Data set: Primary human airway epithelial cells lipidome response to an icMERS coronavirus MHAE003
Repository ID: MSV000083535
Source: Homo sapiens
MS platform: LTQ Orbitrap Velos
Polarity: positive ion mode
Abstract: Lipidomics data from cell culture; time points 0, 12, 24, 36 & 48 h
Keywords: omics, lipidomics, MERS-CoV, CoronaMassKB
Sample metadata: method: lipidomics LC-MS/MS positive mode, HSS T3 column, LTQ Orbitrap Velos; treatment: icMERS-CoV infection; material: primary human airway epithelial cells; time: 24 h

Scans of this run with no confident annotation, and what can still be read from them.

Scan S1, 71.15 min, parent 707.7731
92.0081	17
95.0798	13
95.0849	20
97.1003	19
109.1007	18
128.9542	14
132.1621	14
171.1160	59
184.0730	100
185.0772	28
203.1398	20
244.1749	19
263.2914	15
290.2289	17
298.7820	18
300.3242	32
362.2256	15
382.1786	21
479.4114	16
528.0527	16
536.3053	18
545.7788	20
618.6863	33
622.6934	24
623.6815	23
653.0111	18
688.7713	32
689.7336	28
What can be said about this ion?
By mass alone: 171.1160 C13H15+, 97.1003 C7H13+, 95.0849 C7H11+. No confident formula. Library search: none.

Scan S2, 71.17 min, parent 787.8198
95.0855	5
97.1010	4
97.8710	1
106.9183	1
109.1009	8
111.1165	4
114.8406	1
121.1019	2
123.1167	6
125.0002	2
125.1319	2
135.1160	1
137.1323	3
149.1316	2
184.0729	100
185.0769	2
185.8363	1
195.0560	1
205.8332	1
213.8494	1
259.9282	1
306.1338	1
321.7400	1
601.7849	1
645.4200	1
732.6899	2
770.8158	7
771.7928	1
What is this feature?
By mass alone: 123.1167 C9H15+, 109.1009 C8H13+. No confident formula. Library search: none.

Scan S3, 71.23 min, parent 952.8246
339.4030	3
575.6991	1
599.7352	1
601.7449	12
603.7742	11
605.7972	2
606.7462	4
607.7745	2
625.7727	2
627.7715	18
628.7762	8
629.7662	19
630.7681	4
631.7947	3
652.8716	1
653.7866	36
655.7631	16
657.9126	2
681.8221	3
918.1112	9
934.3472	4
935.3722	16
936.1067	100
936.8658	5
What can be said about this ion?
Best ion formula, uncertain: C61H110NO6+. This scan alone may not settle the call.

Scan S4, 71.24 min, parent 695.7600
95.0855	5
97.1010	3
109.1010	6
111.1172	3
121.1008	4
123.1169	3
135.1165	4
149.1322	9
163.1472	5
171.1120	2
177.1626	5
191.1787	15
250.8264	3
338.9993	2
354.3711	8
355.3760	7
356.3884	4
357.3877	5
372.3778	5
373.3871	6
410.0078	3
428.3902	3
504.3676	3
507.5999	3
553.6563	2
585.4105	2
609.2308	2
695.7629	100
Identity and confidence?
By mass alone: 163.1472 C12H19+, 149.1322 C11H17+, 109.1010 C8H13+. No confident formula. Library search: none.

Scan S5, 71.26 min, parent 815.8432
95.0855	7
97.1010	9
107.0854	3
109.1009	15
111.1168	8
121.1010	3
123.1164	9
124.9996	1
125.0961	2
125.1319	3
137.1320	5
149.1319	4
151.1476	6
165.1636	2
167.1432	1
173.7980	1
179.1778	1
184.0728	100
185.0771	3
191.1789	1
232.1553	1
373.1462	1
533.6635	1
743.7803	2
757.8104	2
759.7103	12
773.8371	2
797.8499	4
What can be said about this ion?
By mass alone: 123.1164 C9H15+, 109.1009 C8H13+, 97.1010 C7H13+. No confident formula. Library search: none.

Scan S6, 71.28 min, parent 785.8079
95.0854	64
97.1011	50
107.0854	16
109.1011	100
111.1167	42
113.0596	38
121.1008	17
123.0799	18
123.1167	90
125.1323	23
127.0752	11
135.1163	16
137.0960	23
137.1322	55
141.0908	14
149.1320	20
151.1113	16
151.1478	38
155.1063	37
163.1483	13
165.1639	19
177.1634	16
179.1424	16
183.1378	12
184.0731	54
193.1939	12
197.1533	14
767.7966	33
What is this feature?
Neutral losses: H2O to 767.7966. By mass alone: 123.1167 C9H15+, 109.1011 C8H13+, 95.0854 C7H11+. No confident formula. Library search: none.

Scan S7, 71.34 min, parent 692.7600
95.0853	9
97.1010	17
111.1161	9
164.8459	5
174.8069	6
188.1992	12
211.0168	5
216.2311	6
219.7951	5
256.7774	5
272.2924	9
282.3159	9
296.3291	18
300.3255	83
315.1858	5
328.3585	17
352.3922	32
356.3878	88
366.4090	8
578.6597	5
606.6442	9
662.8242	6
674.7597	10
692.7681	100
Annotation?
Likely inorganic or metal-containing ion. This scan alone may not settle the call. Confidence 0.78.

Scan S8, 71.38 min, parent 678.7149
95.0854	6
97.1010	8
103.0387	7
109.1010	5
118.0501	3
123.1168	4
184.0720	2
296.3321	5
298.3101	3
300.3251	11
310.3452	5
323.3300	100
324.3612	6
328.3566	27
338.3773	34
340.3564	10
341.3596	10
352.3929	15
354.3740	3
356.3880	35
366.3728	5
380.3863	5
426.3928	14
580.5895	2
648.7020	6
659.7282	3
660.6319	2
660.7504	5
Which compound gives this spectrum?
Best ion formula, uncertain: C45H92NO2+. This scan alone may not settle the call. Confidence 0.65.

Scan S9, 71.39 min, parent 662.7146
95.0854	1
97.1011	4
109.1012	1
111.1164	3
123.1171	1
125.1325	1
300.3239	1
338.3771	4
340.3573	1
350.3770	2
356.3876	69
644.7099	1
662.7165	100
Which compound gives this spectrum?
Candidate ion formulas, none certain: C45H92NO+ 0.80. If C45H92NO+: assigned ions: 356.3876 C23H50NO+, 338.3771 C23H48N+, 97.1011 C7H13+. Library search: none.

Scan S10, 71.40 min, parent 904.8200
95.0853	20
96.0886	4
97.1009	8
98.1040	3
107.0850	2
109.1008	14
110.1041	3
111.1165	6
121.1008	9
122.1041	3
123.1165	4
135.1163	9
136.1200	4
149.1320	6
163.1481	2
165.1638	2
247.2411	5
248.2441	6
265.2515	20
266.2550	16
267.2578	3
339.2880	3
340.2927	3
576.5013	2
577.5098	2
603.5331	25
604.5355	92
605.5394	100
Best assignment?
Best ion formula, uncertain: C57H108NO6+. What was isolated is the M+2 isotope of that ion. Confidence 0.79.

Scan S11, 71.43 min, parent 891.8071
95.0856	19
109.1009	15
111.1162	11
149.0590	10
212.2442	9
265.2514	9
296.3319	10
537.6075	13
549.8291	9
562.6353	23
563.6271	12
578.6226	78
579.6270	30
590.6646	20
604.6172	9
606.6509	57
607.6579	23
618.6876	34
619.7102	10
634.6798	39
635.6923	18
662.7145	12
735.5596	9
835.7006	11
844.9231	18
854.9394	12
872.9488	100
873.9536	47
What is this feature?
By mass alone: 111.1162 C8H15+, 109.1009 C8H13+, 95.0856 C7H11+. No confident formula. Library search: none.

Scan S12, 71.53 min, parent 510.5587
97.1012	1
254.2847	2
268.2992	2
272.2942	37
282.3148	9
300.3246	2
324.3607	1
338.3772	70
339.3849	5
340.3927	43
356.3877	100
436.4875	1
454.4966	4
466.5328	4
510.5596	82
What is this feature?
Ion C34H72NO+, likely [M]+ of C34H72NO; structure open. Confidence 0.76.
Candidates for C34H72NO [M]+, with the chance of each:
CCCCCCCCCCCCCCCCC[N+](CCO)(CCCC)CCCCCCCCCCC (in silico): 0.14
other: 0.86

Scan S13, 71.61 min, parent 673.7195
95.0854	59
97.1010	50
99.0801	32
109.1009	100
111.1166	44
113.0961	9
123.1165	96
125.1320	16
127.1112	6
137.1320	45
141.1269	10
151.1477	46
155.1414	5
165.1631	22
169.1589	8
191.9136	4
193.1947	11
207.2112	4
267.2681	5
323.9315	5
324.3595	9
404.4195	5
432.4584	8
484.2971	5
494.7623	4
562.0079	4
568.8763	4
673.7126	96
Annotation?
By mass alone: 123.1165 C9H15+, 109.1009 C8H13+, 95.0854 C7H11+. Candidate ion formulas, none certain: C47H93O+ 0.50. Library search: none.

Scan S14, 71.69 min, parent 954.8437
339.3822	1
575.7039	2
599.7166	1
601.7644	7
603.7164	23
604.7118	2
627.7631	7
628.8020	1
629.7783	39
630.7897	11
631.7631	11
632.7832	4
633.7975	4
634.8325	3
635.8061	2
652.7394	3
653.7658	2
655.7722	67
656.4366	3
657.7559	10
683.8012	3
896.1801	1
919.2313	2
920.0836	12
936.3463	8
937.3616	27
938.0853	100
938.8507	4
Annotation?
Best ion formula, uncertain: C61H112NO6+. Much of the strong signal is not assigned to this ion.

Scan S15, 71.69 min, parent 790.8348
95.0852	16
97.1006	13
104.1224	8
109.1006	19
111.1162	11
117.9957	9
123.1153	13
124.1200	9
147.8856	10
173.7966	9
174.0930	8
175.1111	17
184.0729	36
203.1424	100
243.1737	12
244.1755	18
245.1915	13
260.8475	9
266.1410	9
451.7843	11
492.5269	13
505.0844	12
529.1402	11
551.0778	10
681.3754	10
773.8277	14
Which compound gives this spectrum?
By mass alone: 109.1006 C8H13+, 97.1006 C7H13+, 95.0852 C7H11+. No confident formula. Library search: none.
